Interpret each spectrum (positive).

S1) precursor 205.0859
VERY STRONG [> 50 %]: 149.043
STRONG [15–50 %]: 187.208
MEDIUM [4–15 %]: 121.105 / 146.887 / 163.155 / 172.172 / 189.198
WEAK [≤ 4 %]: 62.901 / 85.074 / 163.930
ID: Likely inorganic or metal-containing ion. A better scan would help confirm this. Observed at 94 s.

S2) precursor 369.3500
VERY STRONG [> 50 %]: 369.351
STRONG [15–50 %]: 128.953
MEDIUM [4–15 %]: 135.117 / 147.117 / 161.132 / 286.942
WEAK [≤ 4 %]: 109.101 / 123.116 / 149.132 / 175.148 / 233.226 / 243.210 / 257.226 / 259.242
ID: Ion formula probably C27H45+. A better scan would help confirm this. Observed at 99 s.

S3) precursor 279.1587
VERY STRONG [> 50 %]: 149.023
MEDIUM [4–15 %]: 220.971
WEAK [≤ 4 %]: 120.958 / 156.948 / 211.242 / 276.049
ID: Likely formula C16H22O4 ([M+H]+, ion C16H23O4+). Likely class: Benzene and substituted derivatives. Observed at 104 s.
Peak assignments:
- m/z 149.023 C8H5O3+
Possible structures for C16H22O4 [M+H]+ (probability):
- Dibutyl phthalate, CCCCOC(=O)c1ccccc1C(=O)OCCCC, p=0.30
- Diisobutyl phthalate, CC(C)COC(=O)c1ccccc1C(=O)OCC(C)C, p=0.11
- MEHP, CCCCC(CC)COC(=O)c1ccccc1C(=O)O, p=0.08
- Octyl hydrogen phthalate, CCCCCCCCOC(=O)c1ccccc1C(=O)O, p=0.05
- other, p=0.46

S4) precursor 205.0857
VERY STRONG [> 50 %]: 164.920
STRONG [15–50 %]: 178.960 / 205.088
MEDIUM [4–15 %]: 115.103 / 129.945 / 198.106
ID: Ion formula probably C12H13O3+. Observed at 105 s.

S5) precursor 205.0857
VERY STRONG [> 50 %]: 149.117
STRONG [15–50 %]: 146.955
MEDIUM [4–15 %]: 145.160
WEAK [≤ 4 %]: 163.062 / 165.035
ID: Ion formula probably C12H13O3+. Much of the strong signal is not assigned to this ion. Observed at 106 s.

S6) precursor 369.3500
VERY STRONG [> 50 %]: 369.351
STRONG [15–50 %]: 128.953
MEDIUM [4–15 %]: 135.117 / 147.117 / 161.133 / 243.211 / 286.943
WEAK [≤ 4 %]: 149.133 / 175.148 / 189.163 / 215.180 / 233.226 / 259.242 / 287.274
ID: Composition C27H45+; not identified further. A better scan would help confirm this. Observed at 112 s.

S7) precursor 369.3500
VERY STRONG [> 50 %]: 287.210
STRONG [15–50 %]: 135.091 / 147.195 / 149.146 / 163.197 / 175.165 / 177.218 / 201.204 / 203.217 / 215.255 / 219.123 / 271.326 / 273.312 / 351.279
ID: Composition C27H45+; not identified further. A better scan would help confirm this. Much of the strong signal is not assigned to this ion. Observed at 113 s.

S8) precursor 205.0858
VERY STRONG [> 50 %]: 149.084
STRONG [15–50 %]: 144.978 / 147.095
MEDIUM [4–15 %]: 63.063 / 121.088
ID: Ion formula probably C12H13O3+. A better scan would help confirm this. Much of the strong signal is not assigned to this ion. Observed at 119 s.

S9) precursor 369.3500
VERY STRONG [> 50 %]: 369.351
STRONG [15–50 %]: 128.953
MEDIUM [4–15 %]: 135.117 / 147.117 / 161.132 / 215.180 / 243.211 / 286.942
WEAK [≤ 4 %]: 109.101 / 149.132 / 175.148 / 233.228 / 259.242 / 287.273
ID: Composition C27H45+; not identified further. A better scan would help confirm this. Observed at 124 s.

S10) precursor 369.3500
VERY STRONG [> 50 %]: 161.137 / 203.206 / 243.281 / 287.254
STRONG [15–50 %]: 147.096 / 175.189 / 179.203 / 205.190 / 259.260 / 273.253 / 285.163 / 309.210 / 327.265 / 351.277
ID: Composition C27H45+; not identified further. A better scan would help confirm this. Much of the strong signal is not assigned to this ion. Observed at 125 s.

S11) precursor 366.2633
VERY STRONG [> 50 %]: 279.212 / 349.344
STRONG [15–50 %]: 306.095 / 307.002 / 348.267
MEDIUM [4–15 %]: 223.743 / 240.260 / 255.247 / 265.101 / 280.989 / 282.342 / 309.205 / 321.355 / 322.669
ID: Ion formula probably C21H36NO4+. Much of the strong signal is not assigned to this ion. Observed at 128 s.

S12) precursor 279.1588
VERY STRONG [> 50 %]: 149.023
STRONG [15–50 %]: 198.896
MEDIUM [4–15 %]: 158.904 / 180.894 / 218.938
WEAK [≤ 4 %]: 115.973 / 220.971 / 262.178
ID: Likely formula C16H22O4 ([M+H]+, ion C16H23O4+). Likely class: Benzene and substituted derivatives. Observed at 129 s.
Peak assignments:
- m/z 149.023 C8H5O3+
Possible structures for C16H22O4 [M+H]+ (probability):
- Dibutyl phthalate, CCCCOC(=O)c1ccccc1C(=O)OCCCC, p=0.30
- Diisobutyl phthalate, CC(C)COC(=O)c1ccccc1C(=O)OCC(C)C, p=0.11
- MEHP, CCCCC(CC)COC(=O)c1ccccc1C(=O)O, p=0.08
- Octyl hydrogen phthalate, CCCCCCCCOC(=O)c1ccccc1C(=O)O, p=0.05
- other, p=0.46

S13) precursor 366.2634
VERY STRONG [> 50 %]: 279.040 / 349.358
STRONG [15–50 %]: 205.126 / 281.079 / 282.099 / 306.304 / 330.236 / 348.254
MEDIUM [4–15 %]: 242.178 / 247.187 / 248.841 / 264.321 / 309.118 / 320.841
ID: Ion formula probably C21H36NO4+. Much of the strong signal is not assigned to this ion. Observed at 137 s.

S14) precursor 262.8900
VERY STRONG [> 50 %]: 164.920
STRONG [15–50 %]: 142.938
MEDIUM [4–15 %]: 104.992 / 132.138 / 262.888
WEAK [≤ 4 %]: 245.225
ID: Likely inorganic or metal-containing ion. Observed at 137 s.

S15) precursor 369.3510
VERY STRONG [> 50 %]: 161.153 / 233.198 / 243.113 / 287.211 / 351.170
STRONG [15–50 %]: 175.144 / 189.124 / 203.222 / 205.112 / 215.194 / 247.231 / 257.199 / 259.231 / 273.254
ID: Composition C27H45+; not identified further. A better scan would help confirm this. Much of the strong signal is not assigned to this ion. Observed at 139 s.

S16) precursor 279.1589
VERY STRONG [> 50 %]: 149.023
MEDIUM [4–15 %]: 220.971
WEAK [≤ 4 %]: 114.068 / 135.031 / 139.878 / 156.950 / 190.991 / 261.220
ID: Likely formula C16H22O4 ([M+H]+, ion C16H23O4+). Likely class: Benzene and substituted derivatives. A better scan would help confirm this. Observed at 153 s.
Peak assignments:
- m/z 149.023 C8H5O3+
Possible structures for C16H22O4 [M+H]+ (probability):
- Dibutyl phthalate, CCCCOC(=O)c1ccccc1C(=O)OCCCC, p=0.29
- Diisobutyl phthalate, CC(C)COC(=O)c1ccccc1C(=O)OCC(C)C, p=0.09
- MEHP, CCCCC(CC)COC(=O)c1ccccc1C(=O)O, p=0.06
- Octyl hydrogen phthalate, CCCCCCCCOC(=O)c1ccccc1C(=O)O, p=0.04
- other, p=0.52

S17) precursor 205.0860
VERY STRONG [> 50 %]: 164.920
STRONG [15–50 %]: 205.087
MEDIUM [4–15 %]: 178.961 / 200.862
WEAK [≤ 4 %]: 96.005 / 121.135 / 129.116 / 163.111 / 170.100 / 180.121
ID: Ion formula probably C12H13O3+. A better scan would help confirm this. Observed at 167 s.

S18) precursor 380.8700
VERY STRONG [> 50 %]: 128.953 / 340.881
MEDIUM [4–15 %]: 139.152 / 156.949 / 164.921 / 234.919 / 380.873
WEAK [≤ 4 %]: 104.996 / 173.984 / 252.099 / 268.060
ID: Likely inorganic or metal-containing ion. Observed at 170 s.

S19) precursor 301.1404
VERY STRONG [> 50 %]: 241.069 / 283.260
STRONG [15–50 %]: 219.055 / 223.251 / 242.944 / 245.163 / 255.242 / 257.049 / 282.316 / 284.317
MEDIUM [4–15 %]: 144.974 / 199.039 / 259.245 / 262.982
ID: Ion formula probably C16H22NaO4+. A better scan would help confirm this. Much of the strong signal is not assigned to this ion. Observed at 174 s.

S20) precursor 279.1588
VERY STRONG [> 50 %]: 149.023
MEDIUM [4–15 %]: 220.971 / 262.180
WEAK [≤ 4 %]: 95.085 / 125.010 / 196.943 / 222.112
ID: Likely formula C16H22O4 ([M+H]+, ion C16H23O4+). Likely class: Benzene and substituted derivatives. Observed at 178 s.
Peak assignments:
- m/z 149.023 C8H5O3+
Possible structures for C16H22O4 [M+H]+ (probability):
- Dibutyl phthalate, CCCCOC(=O)c1ccccc1C(=O)OCCCC, p=0.30
- Diisobutyl phthalate, CC(C)COC(=O)c1ccccc1C(=O)OCC(C)C, p=0.11
- MEHP, CCCCC(CC)COC(=O)c1ccccc1C(=O)O, p=0.08
- Octyl hydrogen phthalate, CCCCCCCCOC(=O)c1ccccc1C(=O)O, p=0.05
- other, p=0.46

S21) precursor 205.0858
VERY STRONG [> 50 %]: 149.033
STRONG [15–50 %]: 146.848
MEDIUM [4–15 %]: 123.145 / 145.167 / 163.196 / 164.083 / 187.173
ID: Ion formula probably C12H13O3+. A better scan would help confirm this. Much of the strong signal is not assigned to this ion. Observed at 181 s.

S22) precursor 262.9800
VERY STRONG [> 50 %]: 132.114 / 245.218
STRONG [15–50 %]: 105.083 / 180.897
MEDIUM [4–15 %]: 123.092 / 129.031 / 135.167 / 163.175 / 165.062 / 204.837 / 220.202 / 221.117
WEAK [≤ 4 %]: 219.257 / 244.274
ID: No confident match or formula. Observed at 187 s.

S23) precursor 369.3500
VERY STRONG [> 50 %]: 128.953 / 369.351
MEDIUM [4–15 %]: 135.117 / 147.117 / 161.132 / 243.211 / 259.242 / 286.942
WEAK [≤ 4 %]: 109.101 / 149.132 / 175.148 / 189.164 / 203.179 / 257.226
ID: Ion formula probably C27H45+. A better scan would help confirm this. Observed at 189 s.

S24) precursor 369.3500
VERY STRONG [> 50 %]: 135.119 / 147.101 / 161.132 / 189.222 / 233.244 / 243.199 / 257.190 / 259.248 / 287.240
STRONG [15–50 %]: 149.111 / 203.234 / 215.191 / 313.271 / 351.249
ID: Ion formula probably C27H45+. A better scan would help confirm this. Much of the strong signal is not assigned to this ion. Observed at 190 s.

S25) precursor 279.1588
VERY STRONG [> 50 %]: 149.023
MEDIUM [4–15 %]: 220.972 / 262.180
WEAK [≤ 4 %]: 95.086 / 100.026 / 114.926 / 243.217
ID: Likely formula C16H22O4 ([M+H]+, ion C16H23O4+). Likely class: Benzene and substituted derivatives. Observed at 191 s.
Peak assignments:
- m/z 149.023 C8H5O3+
Possible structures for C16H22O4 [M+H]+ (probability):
- Dibutyl phthalate, CCCCOC(=O)c1ccccc1C(=O)OCCCC, p=0.30
- Diisobutyl phthalate, CC(C)COC(=O)c1ccccc1C(=O)OCC(C)C, p=0.11
- MEHP, CCCCC(CC)COC(=O)c1ccccc1C(=O)O, p=0.08
- Octyl hydrogen phthalate, CCCCCCCCOC(=O)c1ccccc1C(=O)O, p=0.05
- other, p=0.46

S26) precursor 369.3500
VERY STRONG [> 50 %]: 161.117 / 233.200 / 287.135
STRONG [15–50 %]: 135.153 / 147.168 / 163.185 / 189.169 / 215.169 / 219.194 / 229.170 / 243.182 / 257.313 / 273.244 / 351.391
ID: Ion formula probably C27H45+. A better scan would help confirm this. Much of the strong signal is not assigned to this ion. Observed at 201 s.

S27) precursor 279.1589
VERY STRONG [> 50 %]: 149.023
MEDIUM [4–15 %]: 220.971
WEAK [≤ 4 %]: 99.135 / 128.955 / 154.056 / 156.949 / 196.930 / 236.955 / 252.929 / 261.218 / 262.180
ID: Likely formula C16H22O4 ([M+H]+, ion C16H23O4+). Likely class: Benzene and substituted derivatives. A better scan would help confirm this. Observed at 203 s.
Peak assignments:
- m/z 149.023 C8H5O3+
Possible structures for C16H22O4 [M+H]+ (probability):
- Dibutyl phthalate, CCCCOC(=O)c1ccccc1C(=O)OCCCC, p=0.29
- Diisobutyl phthalate, CC(C)COC(=O)c1ccccc1C(=O)OCC(C)C, p=0.09
- MEHP, CCCCC(CC)COC(=O)c1ccccc1C(=O)O, p=0.06
- Octyl hydrogen phthalate, CCCCCCCCOC(=O)c1ccccc1C(=O)O, p=0.04
- other, p=0.52

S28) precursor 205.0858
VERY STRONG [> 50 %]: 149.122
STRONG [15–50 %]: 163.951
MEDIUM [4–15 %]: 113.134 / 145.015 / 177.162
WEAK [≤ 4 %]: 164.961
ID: Ion formula probably C12H13O3+. A better scan would help confirm this. Much of the strong signal is not assigned to this ion. Observed at 206 s.

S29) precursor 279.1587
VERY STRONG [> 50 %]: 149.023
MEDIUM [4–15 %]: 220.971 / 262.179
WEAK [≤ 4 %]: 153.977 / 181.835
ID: Likely formula C16H22O4 ([M+H]+, ion C16H23O4+). Likely class: Benzene and substituted derivatives. Observed at 216 s.
Peak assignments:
- m/z 149.023 C8H5O3+
Possible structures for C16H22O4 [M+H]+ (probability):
- Diisobutyl phthalate, CC(C)COC(=O)c1ccccc1C(=O)OCC(C)C, p=0.30
- Dibutyl phthalate, CCCCOC(=O)c1ccccc1C(=O)OCCCC, p=0.06
- Octyl hydrogen phthalate, CCCCCCCCOC(=O)c1ccccc1C(=O)O, p=0.06
- other, p=0.58

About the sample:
Mass spectrometer: LTQ Velos ETD
Method: LC-MS/MS lipidomics, positive mode
Run type: blank
Title: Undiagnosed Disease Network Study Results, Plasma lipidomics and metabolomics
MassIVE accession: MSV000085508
